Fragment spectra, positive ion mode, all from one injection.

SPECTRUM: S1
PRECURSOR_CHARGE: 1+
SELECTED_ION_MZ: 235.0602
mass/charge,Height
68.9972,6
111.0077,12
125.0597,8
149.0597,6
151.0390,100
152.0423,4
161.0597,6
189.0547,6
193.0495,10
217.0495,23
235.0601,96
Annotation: Likely formula C12H10O5 ([M+H]+, ion C12H11O5+). RT = 3.0 min.
Chance of each structure for C12H10O5 [M+H]+: 37% 6-(2,4-dihydroxy-6-methylphenyl)-4-hydroxypyran-2-one, Cc1cc(O)cc(O)c1-c1cc(O)cc(=O)o1 | 12% 3-acetyl-4,7-dihydroxy-5-methylchromen-2-one, CC(=O)c1c(O)c2c(C)cc(O)cc2oc1=O | 3% 6-[(3,5-dihydroxyphenyl)methyl]-4-hydroxypyran-2-one, O=c1cc(O)cc(Cc2cc(O)cc(O)c2)o1 | 48% not listed
Annotated peaks: 68.9972: C3HO2+ | 111.0077: C5H3O3+ | 149.0597: C9H9O2+ | 151.0390: C8H7O3+ | 161.0597: C10H9O2+ | 189.0547: C11H9O3+ | 193.0495: C10H9O4+ | 217.0495: C12H9O4+ | 235.0601: C12H11O5+ precursor

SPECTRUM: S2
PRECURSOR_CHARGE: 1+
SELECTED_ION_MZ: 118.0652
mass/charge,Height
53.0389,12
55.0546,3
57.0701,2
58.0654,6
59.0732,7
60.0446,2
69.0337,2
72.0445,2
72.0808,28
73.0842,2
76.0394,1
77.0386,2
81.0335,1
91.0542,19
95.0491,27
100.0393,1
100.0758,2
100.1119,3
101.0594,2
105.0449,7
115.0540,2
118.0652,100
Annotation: Ion formula probably C8H8N+. RT = 3.0 min

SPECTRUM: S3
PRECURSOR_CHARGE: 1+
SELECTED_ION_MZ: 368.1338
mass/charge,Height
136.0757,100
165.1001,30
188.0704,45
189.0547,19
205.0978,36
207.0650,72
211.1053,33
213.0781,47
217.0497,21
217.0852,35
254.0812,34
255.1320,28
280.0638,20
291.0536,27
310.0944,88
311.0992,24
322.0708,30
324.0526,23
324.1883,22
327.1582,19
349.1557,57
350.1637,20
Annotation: Ion formula probably C17H22NO8+. RT = 3.0 min

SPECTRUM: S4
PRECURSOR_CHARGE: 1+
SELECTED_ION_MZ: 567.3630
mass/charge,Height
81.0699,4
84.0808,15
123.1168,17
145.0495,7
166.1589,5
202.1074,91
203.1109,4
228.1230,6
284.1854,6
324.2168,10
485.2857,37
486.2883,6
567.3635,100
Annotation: Likely formula C30H50N2O8 ([M+H]+, ion C30H51N2O8+). RT = 3.0 min.
Annotated peaks: 81.0699: C6H9+ | 84.0808: C5H10N+ | 123.1168: C9H15+ | 145.0495: C6H9O4+ | 166.1589: C11H20N+ | 202.1074: C9H16NO4+ | 228.1230: C11H18NO4+ | 284.1854: C15H26NO4+ | 324.2168: C18H30NO4+ | 485.2857: C24H41N2O8+ | 567.3635: C30H51N2O8+ precursor

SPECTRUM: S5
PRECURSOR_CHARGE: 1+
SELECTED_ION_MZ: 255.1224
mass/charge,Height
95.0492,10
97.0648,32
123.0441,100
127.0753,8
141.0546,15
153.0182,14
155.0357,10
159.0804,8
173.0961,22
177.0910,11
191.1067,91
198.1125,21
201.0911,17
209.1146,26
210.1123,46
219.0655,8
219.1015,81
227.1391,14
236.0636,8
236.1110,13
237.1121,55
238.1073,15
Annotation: Losses from the precursor: H2O to 237.1121, 2 H2O to 219.1015, 3 H2O to 201.0911, CH2O2 + H2O to 191.1067. Tentative formulas, best first: C13H19O5+, score 0.90. Top candidate: [M+H]+ of C13H18O5. Under C13H19O5+: peaks explained: 237.1121 C13H17O4+, 219.1015 C13H15O3+, 201.0911 C13H13O2+, 191.1067 C12H15O2+, 177.0910 C11H13O2+, 173.0961 C12H13O+, 159.0804 C11H11O+, 153.0182 C7H5O4+, 141.0546 C7H9O3+, 127.0753 C7H11O2+, 123.0441 C7H7O2+, 97.0648 C6H9O+, 95.0492 C6H7O+. RT = 3.0 min

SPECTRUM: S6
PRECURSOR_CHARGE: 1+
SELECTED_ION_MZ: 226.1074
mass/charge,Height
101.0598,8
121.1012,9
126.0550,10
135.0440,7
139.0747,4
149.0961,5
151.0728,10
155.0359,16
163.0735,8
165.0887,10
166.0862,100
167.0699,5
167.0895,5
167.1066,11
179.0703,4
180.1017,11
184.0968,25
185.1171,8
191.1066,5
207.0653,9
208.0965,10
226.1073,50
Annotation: Likely formula C11H15NO4 ([M+H]+, ion C11H16NO4+). RT = 3.0 min.
Annotated peaks: 101.0598: C5H9O2+ | 121.1012: C9H13+ | 126.0550: C6H8NO2+ | 135.0440: C8H7O2+ | 139.0747: C8H11O2+ | 149.0961: C10H13O+ | 166.0862: C9H12NO2+ | 167.0699: C9H11O3+ | 167.1066: C10H15O2+ | 179.0703: C10H11O3+ | 180.1017: C10H14NO2+ | 184.0968: C9H14NO3+ | 208.0965: C11H14NO3+ | 226.1073: C11H16NO4+ precursor

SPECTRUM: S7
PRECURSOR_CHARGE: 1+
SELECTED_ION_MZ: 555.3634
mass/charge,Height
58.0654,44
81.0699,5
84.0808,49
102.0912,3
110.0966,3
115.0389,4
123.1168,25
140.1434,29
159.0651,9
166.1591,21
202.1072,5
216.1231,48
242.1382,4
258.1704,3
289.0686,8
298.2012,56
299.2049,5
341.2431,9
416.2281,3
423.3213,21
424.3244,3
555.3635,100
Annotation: Likely formula C29H50N2O8 ([M+H]+, ion C29H51N2O8+). RT = 3.0 min.
Annotated peaks: 58.0654: C3H8N+ | 81.0699: C6H9+ | 84.0808: C5H10N+ | 102.0912: C5H12NO+ | 110.0966: C7H12N+ | 115.0389: C5H7O3+ | 123.1168: C9H15+ | 140.1434: C9H18N+ | 159.0651: C7H11O4+ | 166.1591: C11H20N+ | 202.1072: C9H16NO4+ | 216.1231: C10H18NO4+ | 242.1382: C12H20NO4+ | 258.1704: C13H24NO4+ | 298.2012: C16H28NO4+ | 341.2431: C18H33N2O4+ | 416.2281: C20H34NO8+ | 423.3213: C24H43N2O4+ | 555.3635: C29H51N2O8+ precursor

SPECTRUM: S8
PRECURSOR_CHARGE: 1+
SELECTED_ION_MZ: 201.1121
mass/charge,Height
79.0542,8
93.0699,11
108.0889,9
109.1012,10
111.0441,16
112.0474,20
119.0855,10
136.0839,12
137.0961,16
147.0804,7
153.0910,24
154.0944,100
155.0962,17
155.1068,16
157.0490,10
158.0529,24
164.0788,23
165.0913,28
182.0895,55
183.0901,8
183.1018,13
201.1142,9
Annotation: The ion is C10H17O4+. This scan alone may not settle the call. Some main peaks are unassigned, so the spectrum may be mixed. RT = 3.0 min

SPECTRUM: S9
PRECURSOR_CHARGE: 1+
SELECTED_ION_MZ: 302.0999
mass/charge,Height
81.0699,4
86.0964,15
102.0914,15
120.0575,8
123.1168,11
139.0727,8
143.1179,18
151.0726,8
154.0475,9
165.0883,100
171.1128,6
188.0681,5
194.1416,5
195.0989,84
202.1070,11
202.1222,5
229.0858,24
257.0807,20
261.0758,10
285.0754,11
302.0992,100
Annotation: Ion formula probably C14H17NNaO5+. RT = 3.0 min.
Chance of each structure for C14H17NO5 [M+Na]+: 31% 4-[2-(3,4-dimethoxyphenyl)ethylamino]-4-oxobut-2-enoic acid, COc1ccc(CCNC(=O)C=CC(=O)O)cc1OC | 69% not listed
Annotated peaks: 81.0699: C6H9+ | 86.0964: C5H12N+ | 102.0914: C5H12NO+ | 123.1168: C9H15+ | 139.0727: C6H12NaO2+ | 151.0726: C7H12NaO2+ | 154.0475: C5H9NNaO3+ | 165.0883: C8H14NaO2+ | 188.0681: C9H11NNaO2+ | 229.0858: C14H13O3+ | 261.0758: C14H13O5+ | 302.0992: C14H17NNaO5+ precursor

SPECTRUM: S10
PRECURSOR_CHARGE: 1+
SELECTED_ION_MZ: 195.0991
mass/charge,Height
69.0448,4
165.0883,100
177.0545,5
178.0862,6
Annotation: Ion formula probably C7H11N6O+. May be an in-source fragment. RT = 3.1 min.
Annotated peaks: 69.0448: C3H5N2+ | 165.0883: C6H9N6+

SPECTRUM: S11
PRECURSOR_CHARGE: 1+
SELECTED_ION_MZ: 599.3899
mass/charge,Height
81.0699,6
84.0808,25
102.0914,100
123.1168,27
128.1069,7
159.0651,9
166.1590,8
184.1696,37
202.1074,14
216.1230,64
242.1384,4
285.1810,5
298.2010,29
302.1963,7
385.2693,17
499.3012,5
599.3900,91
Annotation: Tentative formulas, best first: C31H55N2O9+, score 0.74. Under C31H55N2O9+: fragments: 499.3012 C25H43N2O8+, 385.2693 C20H37N2O5+, 302.1963 C15H28NO5+, 298.2010 C16H28NO4+, 285.1810 C14H25N2O4+, 242.1384 C12H20NO4+, 216.1230 C10H18NO4+, 202.1074 C9H16NO4+, 184.1696 C11H22NO+, 166.1590 C11H20N+, 159.0651 C7H11O4+, 128.1069 C7H14NO+, 123.1168 C9H15+, 102.0914 C5H12NO+, 84.0808 C5H10N+, 81.0699 C6H9+. RT = 3.1 min

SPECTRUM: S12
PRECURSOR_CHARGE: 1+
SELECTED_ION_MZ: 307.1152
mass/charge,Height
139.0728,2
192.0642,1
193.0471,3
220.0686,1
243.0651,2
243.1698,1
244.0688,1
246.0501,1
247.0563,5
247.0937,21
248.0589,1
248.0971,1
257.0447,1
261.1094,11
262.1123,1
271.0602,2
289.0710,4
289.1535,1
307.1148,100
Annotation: Likely formula C14H20O6 ([M+Na]+, ion C14H20NaO6+). RT = 3.1 min.
Annotated peaks: 139.0728: C6H12NaO2+ | 193.0471: C8H10NaO4+ | 247.0937: C12H16NaO4+ | 261.1094: C13H18NaO4+ | 307.1148: C14H20NaO6+ precursor

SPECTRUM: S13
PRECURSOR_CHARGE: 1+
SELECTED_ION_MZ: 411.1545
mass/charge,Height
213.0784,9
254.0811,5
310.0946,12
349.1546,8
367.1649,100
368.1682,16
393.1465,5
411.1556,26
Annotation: Likely formula C22H22N2O6 ([M+H]+, ion C22H23N2O6+). RT = 3.1 min.
Annotated peaks: 254.0811: C15H12NO3+ | 310.0946: C17H14N2O4+• | 349.1546: C21H21N2O3+ | 367.1649: C21H23N2O4+ | 411.1556: C22H23N2O6+ precursor

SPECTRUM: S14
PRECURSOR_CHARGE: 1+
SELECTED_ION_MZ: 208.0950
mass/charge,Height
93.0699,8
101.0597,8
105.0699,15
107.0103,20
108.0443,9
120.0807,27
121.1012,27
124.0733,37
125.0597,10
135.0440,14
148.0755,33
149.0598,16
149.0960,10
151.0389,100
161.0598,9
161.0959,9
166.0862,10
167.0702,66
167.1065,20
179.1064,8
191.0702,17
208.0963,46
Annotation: Ion formula probably C9H15NNaO3+. The call may need more than this one scan. RT = 3.1 min.
Annotated peaks: 93.0699: C7H9+ | 101.0597: C5H9O2+ | 105.0699: C8H9+ | 107.0103: C4H4NaO2+ | 108.0443: C6H6NO+ | 120.0807: C8H10N+ | 121.1012: C9H13+ | 124.0733: C5H11NNaO+ | 125.0597: C7H9O2+ | 135.0440: C8H7O2+ | 148.0755: C9H10NO+ | 149.0598: C9H9O2+ | 166.0862: C9H12NO2+ | 167.0702: C9H11O3+ | 208.0963: C9H15NNaO3+ precursor

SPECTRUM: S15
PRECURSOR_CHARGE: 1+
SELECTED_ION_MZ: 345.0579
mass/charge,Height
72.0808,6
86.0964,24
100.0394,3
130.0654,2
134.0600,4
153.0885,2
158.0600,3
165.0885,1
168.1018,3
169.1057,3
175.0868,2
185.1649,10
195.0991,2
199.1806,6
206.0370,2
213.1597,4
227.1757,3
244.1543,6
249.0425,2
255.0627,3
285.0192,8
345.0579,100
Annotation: By mass alone: 130.0654 C9H8N+, 100.0394 C4H6NO2+, 86.0964 C5H12N+, 72.0808 C4H10N+. RT = 3.1 min

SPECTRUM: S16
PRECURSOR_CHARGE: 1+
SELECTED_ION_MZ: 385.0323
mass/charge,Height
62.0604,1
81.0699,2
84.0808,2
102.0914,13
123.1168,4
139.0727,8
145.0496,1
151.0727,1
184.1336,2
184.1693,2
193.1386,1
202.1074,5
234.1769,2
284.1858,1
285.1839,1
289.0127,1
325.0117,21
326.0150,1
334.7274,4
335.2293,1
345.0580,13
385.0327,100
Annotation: Ion formula probably C14H16Cl2N2NaO5+. Another ion of the same compound would help confirm this. RT = 3.1 min.
Annotated peaks: 62.0604: C2H8NO+ | 81.0699: C6H9+ | 84.0808: C5H10N+ | 102.0914: C5H12NO+ | 123.1168: C9H15+ | 139.0727: C6H12NaO2+ | 151.0727: C7H12NaO2+ | 202.1074: C9H16NO4+ | 289.0127: C9H12Cl2N2NaO3+ | 325.0117: C12H12Cl2N2NaO3+ | 385.0327: C14H16Cl2N2NaO5+ precursor

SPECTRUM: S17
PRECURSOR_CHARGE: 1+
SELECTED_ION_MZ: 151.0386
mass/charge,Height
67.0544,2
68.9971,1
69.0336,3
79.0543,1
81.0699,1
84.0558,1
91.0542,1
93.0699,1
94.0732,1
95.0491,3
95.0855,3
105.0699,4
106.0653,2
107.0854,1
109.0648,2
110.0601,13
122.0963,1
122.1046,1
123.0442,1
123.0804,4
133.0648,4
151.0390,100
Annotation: Ion formula probably C8H7O3+. This scan alone may not settle the call. RT = 3.1 min

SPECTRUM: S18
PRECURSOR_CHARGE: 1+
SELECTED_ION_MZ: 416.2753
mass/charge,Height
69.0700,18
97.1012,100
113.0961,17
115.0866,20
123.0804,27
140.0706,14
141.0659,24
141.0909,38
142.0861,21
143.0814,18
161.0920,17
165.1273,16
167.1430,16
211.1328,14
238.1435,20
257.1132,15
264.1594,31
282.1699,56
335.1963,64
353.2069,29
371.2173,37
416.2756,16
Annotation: Losses from the precursor: C2H7N to 371.2173. Tentative formulas, best first: C20H38N3O6+, score 0.55. Top candidate: [M+H]+ of C20H37N3O6. Under C20H38N3O6+: main product ions: 371.2173 C18H31N2O6+, 353.2069 C18H29N2O5+, 335.1963 C18H27N2O4+, 282.1699 C15H24NO4+, 257.1132 C11H17N2O5+, 238.1435 C13H20NO3+, 211.1328 C12H19O3+, 167.1430 C11H19O+, 165.1273 C11H17O+, 161.0920 C6H13N2O3+, 143.0814 C6H11N2O2+, 142.0861 C7H12NO2+, 141.0909 C8H13O2+, 141.0659 C6H9N2O2+, 140.0706 C7H10NO2+, 123.0804 C8H11O+, 115.0866 C5H11N2O+, 113.0961 C7H13O+, 97.1012 C7H13+, 69.0700 C5H9+. RT = 3.2 min

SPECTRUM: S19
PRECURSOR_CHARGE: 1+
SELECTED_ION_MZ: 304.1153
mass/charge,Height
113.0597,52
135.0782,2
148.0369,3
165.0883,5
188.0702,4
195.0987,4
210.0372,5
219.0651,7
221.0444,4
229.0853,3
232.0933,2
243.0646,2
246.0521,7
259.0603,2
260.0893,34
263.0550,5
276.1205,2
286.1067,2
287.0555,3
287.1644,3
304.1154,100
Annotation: Likely formula C14H19NO5 ([M+Na]+, ion C14H19NNaO5+). RT = 3.2 min.
Annotated peaks: 113.0597: C6H9O2+ | 135.0782: C7H12NaO+ | 148.0369: C6H7NNaO2+ | 165.0883: C8H14NaO2+ | 188.0702: C11H10NO2+ | 195.0987: C9H16NaO3+ | 210.0372: C7H9NNaO5+ | 219.0651: C12H11O4+ | 221.0444: C11H9O5+ | 229.0853: C14H13O3+ | 260.0893: C12H15NNaO4+ | 276.1205: C13H19NNaO4+ | 304.1154: C14H19NNaO5+ precursor

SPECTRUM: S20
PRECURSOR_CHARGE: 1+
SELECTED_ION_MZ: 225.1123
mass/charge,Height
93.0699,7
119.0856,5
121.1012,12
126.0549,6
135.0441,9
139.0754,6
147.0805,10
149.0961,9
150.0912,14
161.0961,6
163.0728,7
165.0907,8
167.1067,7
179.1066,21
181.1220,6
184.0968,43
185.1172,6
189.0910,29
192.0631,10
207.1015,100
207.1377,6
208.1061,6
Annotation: Likely formula C12H16O4 ([M+H]+, ion C12H17O4+). This scan alone may not settle the call. RT = 3.2 min.
Annotated peaks: 93.0699: C7H9+ | 119.0856: C9H11+ | 121.1012: C9H13+ | 135.0441: C8H7O2+ | 139.0754: C8H11O2+ | 147.0805: C10H11O+ | 149.0961: C10H13O+ | 161.0961: C11H13O+ | 165.0907: C10H13O2+ | 167.1067: C10H15O2+ | 179.1066: C11H15O2+ | 181.1220: C11H17O2+ | 189.0910: C12H13O2+ | 207.1015: C12H15O3+

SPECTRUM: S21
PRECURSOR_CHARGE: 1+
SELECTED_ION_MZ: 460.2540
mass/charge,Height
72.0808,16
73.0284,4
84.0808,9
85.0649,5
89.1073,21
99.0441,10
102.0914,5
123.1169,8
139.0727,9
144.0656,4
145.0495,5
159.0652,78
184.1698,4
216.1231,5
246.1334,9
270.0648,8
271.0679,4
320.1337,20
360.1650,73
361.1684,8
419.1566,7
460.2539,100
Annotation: Likely formula C22H37NO9 ([M+H]+, ion C22H38NO9+). RT = 3.2 min.
Chance of each structure for C22H37NO9 [M+H]+: 18% COC(=O)CCC(=O)OCCOC(=O)CCC(=O)OCCN1C(C)(C)CC(O)CC1(C)C (in silico) | 82% not listed
Annotated peaks: 72.0808: C4H10N+ | 73.0284: C3H5O2+ | 84.0808: C5H10N+ | 85.0649: C5H9O+ | 99.0441: C5H7O2+ | 102.0914: C5H12NO+ | 123.1169: C9H15+ | 144.0656: C6H10NO3+ | 145.0495: C6H9O4+ | 159.0652: C7H11O4+ | 184.1698: C11H22NO+ | 216.1231: C10H18NO4+ | 246.1334: C11H20NO5+ | 320.1337: C13H22NO8+ | 360.1650: C16H26NO8+ | 460.2539: C22H38NO9+ precursor

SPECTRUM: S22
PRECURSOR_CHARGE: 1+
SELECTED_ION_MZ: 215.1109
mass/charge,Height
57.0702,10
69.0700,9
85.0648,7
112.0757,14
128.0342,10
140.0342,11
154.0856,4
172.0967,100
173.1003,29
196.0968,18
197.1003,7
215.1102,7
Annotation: Likely formula C10H15NO4 ([M+H]+, ion C10H16NO4+). What was isolated is the M+1 isotope of that ion. RT = 3.2 min

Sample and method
Sample origin: Alternaria
MS platform: Q Exactive
Sample: time: 3 weeks; extract: ethyl acetate; method: C18 reverse phase, positive ESI, Q Exactive; material: fungal culture extract
Study: Chemical and Genetic Fungal Diversity
Tags: LCMS, ALTERNARIA
